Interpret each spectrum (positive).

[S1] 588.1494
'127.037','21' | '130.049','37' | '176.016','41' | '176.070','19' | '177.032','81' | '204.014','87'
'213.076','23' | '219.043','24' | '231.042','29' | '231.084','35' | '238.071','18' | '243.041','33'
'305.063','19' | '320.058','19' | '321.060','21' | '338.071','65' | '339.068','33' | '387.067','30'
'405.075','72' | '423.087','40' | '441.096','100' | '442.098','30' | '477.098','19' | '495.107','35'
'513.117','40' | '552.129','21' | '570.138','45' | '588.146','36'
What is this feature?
Precursor loses H2O to 570.138, 2 H2O to 552.129, C2H5NO2 to 513.117. Tentative formulas, best first: C29H27NNaO11+, score 0.46. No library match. Observed at 55 s.

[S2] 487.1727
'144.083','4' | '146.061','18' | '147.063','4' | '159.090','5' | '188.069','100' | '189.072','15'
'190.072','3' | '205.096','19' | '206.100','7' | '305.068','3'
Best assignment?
Tentative formulas, best first: C24H27N2O9+, score 0.13. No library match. Observed at 57 s.

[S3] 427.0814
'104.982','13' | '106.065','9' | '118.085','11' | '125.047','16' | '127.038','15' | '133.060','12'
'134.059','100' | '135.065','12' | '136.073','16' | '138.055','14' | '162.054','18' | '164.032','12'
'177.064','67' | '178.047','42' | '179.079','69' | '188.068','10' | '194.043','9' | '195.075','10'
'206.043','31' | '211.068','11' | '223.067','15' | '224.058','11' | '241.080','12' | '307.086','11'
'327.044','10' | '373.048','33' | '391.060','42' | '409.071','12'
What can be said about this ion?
Precursor loses H2O to 409.071, 2 H2O to 391.060, 3 H2O to 373.048. Small ions: 118.085 C5H12NO2+. Tentative formulas, best first: C13H19N2O14+, score 0.23; C17H19N2O9S+, score 0.14. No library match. Observed at 60 s.

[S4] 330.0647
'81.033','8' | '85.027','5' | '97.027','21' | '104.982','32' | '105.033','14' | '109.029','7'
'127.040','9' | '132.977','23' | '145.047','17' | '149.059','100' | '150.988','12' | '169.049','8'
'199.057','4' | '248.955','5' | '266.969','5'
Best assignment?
Tentative formulas, best first: C13H16NO7S+, score 0.45. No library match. Observed at 63 s.

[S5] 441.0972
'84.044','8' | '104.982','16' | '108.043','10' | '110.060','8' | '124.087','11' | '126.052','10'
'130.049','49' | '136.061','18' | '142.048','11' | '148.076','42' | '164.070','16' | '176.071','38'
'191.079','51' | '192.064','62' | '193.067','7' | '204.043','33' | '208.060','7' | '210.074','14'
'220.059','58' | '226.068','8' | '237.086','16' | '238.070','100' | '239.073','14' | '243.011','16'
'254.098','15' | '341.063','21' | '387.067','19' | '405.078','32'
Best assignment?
Precursor loses 2 H2O to 405.078, 3 H2O to 387.067. Tentative formulas, best first: C18H21N2O9S+, score 0.14. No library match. Observed at 68 s.

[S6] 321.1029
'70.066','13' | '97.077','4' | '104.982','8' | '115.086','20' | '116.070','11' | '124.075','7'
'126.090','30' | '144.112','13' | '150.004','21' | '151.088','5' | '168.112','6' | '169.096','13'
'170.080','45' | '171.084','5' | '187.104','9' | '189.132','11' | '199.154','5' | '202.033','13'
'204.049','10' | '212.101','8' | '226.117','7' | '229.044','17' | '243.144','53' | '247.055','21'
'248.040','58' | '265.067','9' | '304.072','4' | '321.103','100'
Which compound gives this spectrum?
Small ions: 116.070 C5H10NO2+, 115.086 C5H11N2O+, 97.077 C5H9N2+, 70.066 C4H8N+. Formula: undetermined. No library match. Observed at 69 s.

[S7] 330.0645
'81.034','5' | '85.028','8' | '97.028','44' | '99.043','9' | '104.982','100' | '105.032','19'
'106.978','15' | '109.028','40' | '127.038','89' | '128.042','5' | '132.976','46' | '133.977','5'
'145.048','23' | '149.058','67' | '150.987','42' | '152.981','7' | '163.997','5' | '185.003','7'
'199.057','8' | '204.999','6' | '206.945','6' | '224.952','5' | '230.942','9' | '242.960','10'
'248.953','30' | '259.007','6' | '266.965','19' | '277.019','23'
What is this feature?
Tentative formulas, best first: C13H16NO7S+, score 0.55. If right, neutral C13H15NO7S, [M+H]+. Under C13H16NO7S+: peaks explained: 277.019 C13H9O5S+, 259.007 C13H7O4S+, 150.987 C3H3O7+, 149.058 C9H9O2+, 145.048 C6H9O4+, 132.976 C3HO6+, 127.038 C6H7O3+, 109.028 C6H5O2+, 106.978 C2H3O3S+, 105.032 C7H5O+, 104.982 C2HO5+, 99.043 C5H7O2+, 97.028 C5H5O2+, 85.028 C4H5O2+, 81.034 C5H5O+. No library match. Observed at 71 s.

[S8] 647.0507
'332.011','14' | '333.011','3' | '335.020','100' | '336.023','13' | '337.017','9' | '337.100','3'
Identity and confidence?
Tentative formulas, best first: C27H19O19+, score 0.30; C25H20NaO19+, score 0.13. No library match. Observed at 72 s.

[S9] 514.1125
'179.048','15' | '203.055','27' (C8H11O6+) | '207.030','100' | '208.031','11' | '233.056','7' (C11H9N2O4+) | '239.004','6' (C6H7O10+)
'308.082','5' | '335.021','34' | '336.021','6' | '337.014','6' | '439.077','14' (C18H19N2O9S+)
Best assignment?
Ion formula probably C20H24N3O11S+. Class: Carboxylic acids and derivatives. Observed at 83 s.

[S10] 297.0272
'84.046','7' (C4H6NO+) | '97.027','17' | '104.983','100' | '120.082','32' | '121.085','10' | '127.041','7'
'132.977','17' | '136.064','11' | '149.056','5' | '166.084','6'
Which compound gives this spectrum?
[M+Na]+ of C13H10N2O3S; best candidate, uncertain: Ensulizole, O=S(=O)(O)c1ccc2nc(-c3ccccc3)[nH]c2c1. Another ion of the same compound would help confirm this. Observed at 89 s.

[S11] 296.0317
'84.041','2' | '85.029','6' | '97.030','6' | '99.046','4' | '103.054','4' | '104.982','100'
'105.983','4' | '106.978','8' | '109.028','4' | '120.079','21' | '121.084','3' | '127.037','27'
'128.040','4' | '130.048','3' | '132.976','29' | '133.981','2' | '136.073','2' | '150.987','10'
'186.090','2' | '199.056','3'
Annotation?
Ion formula probably C14H11KNO4+. Another ion of the same compound would help confirm this. Observed at 97 s.

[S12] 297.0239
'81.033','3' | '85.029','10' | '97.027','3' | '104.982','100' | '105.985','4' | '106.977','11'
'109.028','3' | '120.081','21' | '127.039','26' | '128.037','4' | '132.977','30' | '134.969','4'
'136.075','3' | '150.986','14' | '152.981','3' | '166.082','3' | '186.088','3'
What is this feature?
Small ions: 85.029 C4H5O2+. Tentative formulas, best first: C6H15KN2O7P+, score 0.08. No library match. Observed at 98 s.

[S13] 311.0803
'92.050','15' (C6H6N+) | '93.055','2' | '108.044','30' (C6H6NO+) | '110.060','3' | '125.058','3' | '127.050','4'
'141.053','4' | '154.061','10' (C6H8N3O2+) | '155.068','9' | '156.011','41' (C6H6NO2S+) | '156.076','100' (C6H10N3O2+) | '157.014','3'
'157.079','7' | '173.058','8' | '218.023','9' (C6H8N3O4S+) | '230.080','4' | '245.103','13' (C12H13N4O2+) | '311.081','23' (C12H15N4O4S+ (precursor))
Identity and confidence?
Likely Sulfadimethoxine, COc1cc(NS(=O)(=O)c2ccc(N)cc2)nc(OC)n1 (C12H14N4O4S, [M+H]+). Class: Benzene and substituted derivatives. Observed at 262 s.
Structure candidates for C12H14N4O4S [M+H]+, most likely first: Sulfadimethoxine, COc1cc(NS(=O)(=O)c2ccc(N)cc2)nc(OC)n1 (0.79); sulphamoprine, COc1cc(OC)nc(NS(=O)(=O)c2ccc(N)cc2)n1 (0.09); Sulfadoxine, COc1ncnc(NS(=O)(=O)c2ccc(N)cc2)c1OC (0.05); not listed (0.07)

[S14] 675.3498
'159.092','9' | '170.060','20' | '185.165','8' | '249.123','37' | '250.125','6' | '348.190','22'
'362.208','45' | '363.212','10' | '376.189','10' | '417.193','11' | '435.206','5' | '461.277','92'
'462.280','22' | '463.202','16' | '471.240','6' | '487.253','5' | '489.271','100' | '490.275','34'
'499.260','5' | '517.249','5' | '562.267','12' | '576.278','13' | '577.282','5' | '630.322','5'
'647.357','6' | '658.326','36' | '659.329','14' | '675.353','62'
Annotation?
Precursor loses NH3 to 658.326. Tentative formulas, best first: C35H51N2O11+, score 0.28. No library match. Observed at 263 s.

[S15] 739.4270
'97.065','3' | '109.064','4' | '109.101','4' | '115.075','9' (C6H11O2+) | '121.101','3' | '127.038','5' (C6H7O3+)
'145.049','10' (C6H9O4+) | '147.117','6' (C11H15+) | '157.102','14' (C12H13+) | '159.117','5' (C12H15+) | '167.107','7' (C10H15O2+) | '171.117','3'
'211.149','3' | '251.178','4' | '253.195','100' (C19H25+) | '254.198','18' | '255.208','6' (C19H27+) | '271.205','35' (C19H27O+)
'272.208','6' | '283.242','7' (C21H31+) | '379.300','4' | '397.310','7' (C27H41O2+) | '433.258','38' (C25H37O6+) | '434.263','12'
'577.374','41' (C33H53O8+) | '578.377','15' | '579.383','3' | '739.428','18' (C39H63O13+ (precursor))
Annotation?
[M+H-H2O]+ of C39H64O14; a weak lead is CC(CCC1(O)OC2CC3C4CC=C5CC(OC6OC(CO)C(O)C(O)C6O)CCC5(C)C4CCC3(C)C2C1C)COC1OC(CO)C(O)C(O)C1O or something close to it. Class: Steroids and steroid derivatives. Observed at 278 s.
Structure candidates, most likely first: CC(CCC1(O)OC2CC3C4CC=C5CC(OC6OC(CO)C(O)C(O)C6O)CCC5(C)C4CCC3(C)C2C1C)COC1OC(CO)C(O)C(O)C1O as [M+H-H2O]+ (0.13); Funkioside C, CC1CCC2(OC1)OC1CC3C4CC=C5CC(OC6OC(CO)C(OC7OC(CO)C(O)C(O)C7O)C(O)C6O)CCC5(C)C4CCC3(C)C1C2C as [M+H]+ (0.13); Melongoside F, CC1CCC2(OC1)OC1CC3C4CC=C5CC(OC6OC(CO)C(O)C(O)C6OC6OC(CO)C(O)C(O)C6O)CCC5(C)C4CCC3(C)C1C2C as [M+H]+ (0.07); CC1CCC2(OC1)OC1CC3C4CC=C5CC(OC6OC(CO)C(O)C(OC7OC(CO)C(O)C(O)C7O)C6O)CCC5(C)C4CCC3(C)C1C2C as [M+H]+ (0.04); not listed (0.63)

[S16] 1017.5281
'85.029','10' (C4H5O2+) | '115.075','10' (C6H11O2+) | '129.055','34' (C6H9O3+) | '145.049','13' (C6H9O4+) | '147.065','56' (C6H11O4+) | '163.060','9' (C6H11O5+)
'167.106','22' (C10H15O2+) | '225.076','9' (C11H13O5+) | '253.195','100' (C19H25+) | '254.199','23' | '255.208','9' (C19H27+) | '271.205','56' (C19H27O+)
'272.209','10' | '273.097','8' (C12H17O7+) | '279.107','11' (C11H19O8+) | '283.242','12' (C21H31+) | '309.118','18' (C12H21O9+) | '379.301','8'
'397.310','27' (C27H41O2+) | '398.313','8' | '415.321','41' (C27H43O3+) | '416.325','15' | '711.360','20' | '712.361','8'
'855.475','68' | '856.479','31' | '857.479','10' | '1017.527','78' (C50H81O21+ (precursor))
Identity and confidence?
[M+H-H2O]+ of C50H82O22; a weak lead is Parisaponin I, CC(CCC1(O)OC2CC3C4CC=C5CC(OC6OC(CO)C(OC7OC(CO)C(O)C7O)C(O)C6OC6OC(C)C(O)C(O)C6O)CCC5(C)C4CCC3(C)C2C1C)COC1OC(CO)C(O)C(O)C1O or something close to it. Observed at 279 s.

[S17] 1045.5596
'85.029','17' (C4H5O2+) | '129.055','74' (C6H9O3+) | '129.091','30' (C7H13O2+) | '145.048','12' (C6H9O4+) | '147.065','80' (C6H11O4+) | '163.060','11' (C6H11O5+)
'181.122','9' (C11H17O2+) | '239.092','17' (C12H15O5+) | '253.195','89' (C19H25+) | '254.200','17' | '257.099','14' (C12H17O6+) | '271.206','48' (C19H27O+)
'272.209','13' | '275.112','14' (C12H19O7+) | '283.242','22' (C21H31+) | '293.125','21' (C12H21O8+) | '309.119','14' (C12H21O9+) | '393.315','11' (C28H41O+)
'411.324','24' (C28H43O2+) | '429.336','58' (C28H45O3+) | '430.341','26' | '725.374','24' | '737.444','11' | '865.485','16' (C46H73O15+)
'883.505','96' (C46H75O16+) | '884.510','61' | '885.508','18' | '1045.560','100' (C52H85O21+ (precursor))
Which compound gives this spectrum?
[M+H-H2O]+ of C52H86O22; a weak lead is Methylprotodioscin, COC1(CCC(C)COC2OC(CO)C(O)C(O)C2O)OC2CC3C4CC=C5CC(OC6OC(CO)C(OC7OC(C)C(O)C(O)C7O)C(O)C6OC6OC(C)C(O)C(O)C6O)CCC5(C)C4CCC3(C)C2C1C or something close to it. Observed at 291 s.
Structure candidates for C52H86O22 [M+H-H2O]+, most likely first: CC(CCCC1(O)OC2CC3C4CC=C5CC(OC6OC(CO)C(OC7OC(C)C(O)C(O)C7O)C(O)C6OC6OC(C)C(O)C(O)C6O)CCC5(C)C4CCC3(C)C2C1C)COC1OC(CO)C(O)C(O)C1O (0.07); Methylprotodioscin, COC1(CCC(C)COC2OC(CO)C(O)C(O)C2O)OC2CC3C4CC=C5CC(OC6OC(CO)C(OC7OC(C)C(O)C(O)C7O)C(O)C6OC6OC(C)C(O)C(O)C6O)CCC5(C)C4CCC3(C)C2C1C (0.06); not listed (0.87)

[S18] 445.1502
'117.034','2' | '145.028','37' (C9H5O2+) | '146.032','3' | '149.058','4' (C9H9O2+) | '177.054','100' (C10H9O3+) | '178.058','11'
'251.091','5' (C13H15O5+)
What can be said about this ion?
[M+H]+ of C23H24O9; best candidate, uncertain: Diferuloyl glycerol, COc1cc(C=CC(=O)OCC(O)COC(=O)C=Cc2ccc(O)c(OC)c2)ccc1O. Class: Cinnamic acids and derivatives. Observed at 311 s.
Structure candidates for C23H24O9 [M+H]+, most likely first: Diferuloyl glycerol, COc1cc(C=CC(=O)OCC(O)COC(=O)C=Cc2ccc(O)c(OC)c2)ccc1O (0.61); 1,2-diferuloyl-glycerol, COc1cc(C=CC(=O)OCC(CO)OC(=O)C=Cc2ccc(O)c(OC)c2)ccc1O (0.26); not listed (0.13)

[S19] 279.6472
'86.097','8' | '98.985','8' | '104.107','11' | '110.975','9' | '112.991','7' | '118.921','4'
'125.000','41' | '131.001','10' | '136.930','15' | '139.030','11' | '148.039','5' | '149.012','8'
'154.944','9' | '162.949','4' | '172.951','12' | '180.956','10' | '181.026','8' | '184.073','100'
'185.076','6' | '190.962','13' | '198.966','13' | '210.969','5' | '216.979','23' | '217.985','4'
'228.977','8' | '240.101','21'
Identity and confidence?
Formula: undetermined. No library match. Observed at 403 s.

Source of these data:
Source given for the study: food metagenome
Acquired on: maXis
Study design: Global FoodOmics survey of metabolites in many fruits and vegetables, extracted with ethanol. Each run is a different food item, with no experimental treatment groups, plus blanks and a standard mix.
Preparation in this study: Standard ethanol extraction; C18 reversed-phase UHPLC; Bruker maXis Impact Q-TOF, positive polarity LC-MS/MS.
Material: white asparagus
Method: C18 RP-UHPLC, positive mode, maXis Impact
Treatment: raw
Extract: ethanol
Title: GFOP - Food - Plate12 fruit vegetable
Tags: Global FoodOmics, food, fruit, vegetable, GFOP, metabolome
